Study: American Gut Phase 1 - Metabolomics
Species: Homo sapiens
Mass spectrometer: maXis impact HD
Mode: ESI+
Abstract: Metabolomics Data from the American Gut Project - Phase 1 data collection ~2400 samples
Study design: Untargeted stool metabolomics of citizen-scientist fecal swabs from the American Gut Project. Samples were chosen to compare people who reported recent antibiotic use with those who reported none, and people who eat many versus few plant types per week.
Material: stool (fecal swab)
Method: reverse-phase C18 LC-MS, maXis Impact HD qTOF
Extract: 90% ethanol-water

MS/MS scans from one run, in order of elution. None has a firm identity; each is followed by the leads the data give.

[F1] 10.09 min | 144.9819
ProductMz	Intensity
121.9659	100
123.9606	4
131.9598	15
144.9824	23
Reads as inorganic or metal-containing ion. Estimated probability 0.80.

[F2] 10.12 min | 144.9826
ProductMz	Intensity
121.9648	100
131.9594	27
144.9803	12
Reads as inorganic or metal-containing ion. Estimated probability 0.80.

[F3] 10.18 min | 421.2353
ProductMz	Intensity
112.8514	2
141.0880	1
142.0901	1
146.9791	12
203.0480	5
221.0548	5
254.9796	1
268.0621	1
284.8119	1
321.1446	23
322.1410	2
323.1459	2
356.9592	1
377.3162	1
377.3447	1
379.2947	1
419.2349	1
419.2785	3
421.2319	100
The ion is C18H39NaO7P+. This scan alone may not settle the call.

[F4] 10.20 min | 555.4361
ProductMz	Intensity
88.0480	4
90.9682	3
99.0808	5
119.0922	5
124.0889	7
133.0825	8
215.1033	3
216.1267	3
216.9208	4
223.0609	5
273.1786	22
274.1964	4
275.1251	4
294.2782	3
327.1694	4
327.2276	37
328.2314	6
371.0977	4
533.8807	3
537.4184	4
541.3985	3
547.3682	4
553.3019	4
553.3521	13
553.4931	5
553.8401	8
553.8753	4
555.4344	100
Small ions: 99.0808 C6H11O+. No formula scored well. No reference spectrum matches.

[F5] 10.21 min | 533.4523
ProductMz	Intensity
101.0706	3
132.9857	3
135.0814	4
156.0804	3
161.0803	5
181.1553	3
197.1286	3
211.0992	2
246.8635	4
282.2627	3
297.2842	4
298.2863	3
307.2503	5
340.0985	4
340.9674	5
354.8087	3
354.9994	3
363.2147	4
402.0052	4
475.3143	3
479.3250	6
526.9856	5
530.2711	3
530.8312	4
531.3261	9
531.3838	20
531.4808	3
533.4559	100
Small ions: 156.0804 C11H10N+, 101.0706 C4H9N2O+. No formula scored well. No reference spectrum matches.

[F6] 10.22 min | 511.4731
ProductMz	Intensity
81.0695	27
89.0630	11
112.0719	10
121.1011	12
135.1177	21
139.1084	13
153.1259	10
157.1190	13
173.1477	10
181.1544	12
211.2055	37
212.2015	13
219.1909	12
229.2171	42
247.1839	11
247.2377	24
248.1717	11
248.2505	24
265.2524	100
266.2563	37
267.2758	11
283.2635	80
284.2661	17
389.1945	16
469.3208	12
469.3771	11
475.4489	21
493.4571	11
The ion is C32H63O4+.

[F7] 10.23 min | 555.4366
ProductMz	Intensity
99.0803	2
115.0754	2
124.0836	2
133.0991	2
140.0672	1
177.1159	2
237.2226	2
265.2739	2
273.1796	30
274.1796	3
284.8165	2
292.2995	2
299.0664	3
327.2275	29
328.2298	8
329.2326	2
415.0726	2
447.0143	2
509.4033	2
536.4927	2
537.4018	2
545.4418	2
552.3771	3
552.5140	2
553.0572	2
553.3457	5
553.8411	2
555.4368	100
Small ions: 115.0754 C6H11O2+, 99.0803 C6H11O+. Ranked ion formulas (unconfirmed): C31H59N2O6+ 0.18. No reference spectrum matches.

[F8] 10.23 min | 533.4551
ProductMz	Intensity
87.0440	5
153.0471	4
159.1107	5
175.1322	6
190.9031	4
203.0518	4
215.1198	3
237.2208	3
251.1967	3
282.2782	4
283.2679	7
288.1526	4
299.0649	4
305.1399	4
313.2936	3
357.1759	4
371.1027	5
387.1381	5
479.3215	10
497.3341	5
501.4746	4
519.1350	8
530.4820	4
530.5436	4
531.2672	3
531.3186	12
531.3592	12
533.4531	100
The ion is C32H62NaO4+. This ion alone may not settle the call.

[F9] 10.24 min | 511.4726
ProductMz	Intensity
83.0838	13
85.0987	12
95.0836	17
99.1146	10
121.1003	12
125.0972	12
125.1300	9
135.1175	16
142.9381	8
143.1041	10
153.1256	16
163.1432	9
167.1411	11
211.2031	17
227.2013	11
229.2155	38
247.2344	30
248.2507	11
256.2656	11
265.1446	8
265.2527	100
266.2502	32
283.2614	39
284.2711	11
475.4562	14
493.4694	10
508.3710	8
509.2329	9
The ion is C32H63O4+.

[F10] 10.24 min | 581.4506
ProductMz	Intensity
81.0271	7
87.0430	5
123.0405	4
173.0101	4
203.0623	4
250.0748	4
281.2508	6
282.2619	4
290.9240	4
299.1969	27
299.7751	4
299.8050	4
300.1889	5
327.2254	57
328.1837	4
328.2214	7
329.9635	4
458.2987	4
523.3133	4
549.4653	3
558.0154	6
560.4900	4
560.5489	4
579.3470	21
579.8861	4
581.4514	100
Ion formula probably C36H62NaO4+. This scan alone may not settle the call.

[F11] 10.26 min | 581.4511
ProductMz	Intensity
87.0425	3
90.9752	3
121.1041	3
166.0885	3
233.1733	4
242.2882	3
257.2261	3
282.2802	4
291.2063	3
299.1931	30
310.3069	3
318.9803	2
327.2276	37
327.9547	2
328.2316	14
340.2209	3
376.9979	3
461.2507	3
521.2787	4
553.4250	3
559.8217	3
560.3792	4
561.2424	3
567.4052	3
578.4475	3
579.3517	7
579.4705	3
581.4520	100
Ion formula probably C36H62NaO4+. This scan alone may not settle the call.

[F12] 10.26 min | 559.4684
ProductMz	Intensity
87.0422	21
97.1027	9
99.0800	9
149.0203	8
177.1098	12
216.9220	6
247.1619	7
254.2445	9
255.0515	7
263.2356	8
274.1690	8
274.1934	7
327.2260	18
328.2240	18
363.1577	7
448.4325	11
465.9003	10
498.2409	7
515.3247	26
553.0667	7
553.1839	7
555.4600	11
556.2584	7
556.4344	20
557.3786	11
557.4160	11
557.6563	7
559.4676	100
Ion formula probably C34H64NaO4+. This ion alone may not settle the call.

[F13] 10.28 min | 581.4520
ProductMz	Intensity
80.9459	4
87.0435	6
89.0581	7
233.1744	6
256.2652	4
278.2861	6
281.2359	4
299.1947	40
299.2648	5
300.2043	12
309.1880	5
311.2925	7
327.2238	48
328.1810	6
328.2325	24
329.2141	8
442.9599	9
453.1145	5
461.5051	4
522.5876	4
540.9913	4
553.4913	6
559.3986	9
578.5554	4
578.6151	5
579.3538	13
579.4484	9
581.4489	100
Ion formula probably C36H62NaO4+. This scan alone may not settle the call. Some main peaks are unassigned, so the spectrum may be mixed.

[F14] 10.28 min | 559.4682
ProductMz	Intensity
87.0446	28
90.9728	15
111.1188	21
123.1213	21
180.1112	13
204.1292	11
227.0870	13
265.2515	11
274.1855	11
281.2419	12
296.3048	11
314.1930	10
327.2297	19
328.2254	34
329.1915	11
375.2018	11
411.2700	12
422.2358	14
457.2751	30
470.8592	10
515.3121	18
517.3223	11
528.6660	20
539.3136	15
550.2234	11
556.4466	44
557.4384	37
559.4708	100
Ion formula probably C34H64NaO4+. This ion alone may not settle the call.

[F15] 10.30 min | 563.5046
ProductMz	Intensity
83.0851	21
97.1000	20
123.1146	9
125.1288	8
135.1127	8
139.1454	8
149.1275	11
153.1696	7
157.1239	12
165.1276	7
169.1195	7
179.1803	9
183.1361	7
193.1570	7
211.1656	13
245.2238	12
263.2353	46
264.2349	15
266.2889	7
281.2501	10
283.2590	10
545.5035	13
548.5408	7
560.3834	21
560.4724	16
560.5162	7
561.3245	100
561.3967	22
Ion formula probably C36H67O4+. Some main peaks are unassigned, so the spectrum may be mixed.

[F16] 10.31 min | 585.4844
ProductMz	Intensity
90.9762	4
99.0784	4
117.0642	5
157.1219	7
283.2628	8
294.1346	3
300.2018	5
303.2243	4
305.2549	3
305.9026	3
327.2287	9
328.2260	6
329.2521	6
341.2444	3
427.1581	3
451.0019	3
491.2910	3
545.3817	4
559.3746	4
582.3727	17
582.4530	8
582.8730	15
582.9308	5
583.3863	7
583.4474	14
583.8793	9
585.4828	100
Ion formula probably C38H65O4+. This scan alone may not settle the call.

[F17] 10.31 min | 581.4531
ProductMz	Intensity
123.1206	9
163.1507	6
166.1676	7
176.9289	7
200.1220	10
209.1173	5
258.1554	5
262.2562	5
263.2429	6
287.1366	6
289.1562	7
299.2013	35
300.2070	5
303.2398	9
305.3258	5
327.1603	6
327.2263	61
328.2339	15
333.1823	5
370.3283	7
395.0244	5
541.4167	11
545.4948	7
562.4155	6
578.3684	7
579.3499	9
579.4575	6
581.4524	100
Ion formula probably C36H62NaO4+. This scan alone may not settle the call.

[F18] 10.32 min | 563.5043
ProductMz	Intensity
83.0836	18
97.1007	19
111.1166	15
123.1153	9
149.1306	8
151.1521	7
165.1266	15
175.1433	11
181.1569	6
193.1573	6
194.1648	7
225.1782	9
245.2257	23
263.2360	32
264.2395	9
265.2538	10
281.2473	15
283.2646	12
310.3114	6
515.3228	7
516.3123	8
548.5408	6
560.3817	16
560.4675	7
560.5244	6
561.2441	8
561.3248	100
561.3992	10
Ion formula probably C36H67O4+.

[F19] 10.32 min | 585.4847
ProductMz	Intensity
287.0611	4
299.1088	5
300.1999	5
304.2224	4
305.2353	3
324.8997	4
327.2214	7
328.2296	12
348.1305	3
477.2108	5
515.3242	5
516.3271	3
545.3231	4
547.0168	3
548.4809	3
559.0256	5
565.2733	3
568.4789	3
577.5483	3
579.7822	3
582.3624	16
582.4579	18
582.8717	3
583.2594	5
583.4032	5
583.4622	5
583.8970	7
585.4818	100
Ion formula probably C38H65O4+. This scan alone may not settle the call.
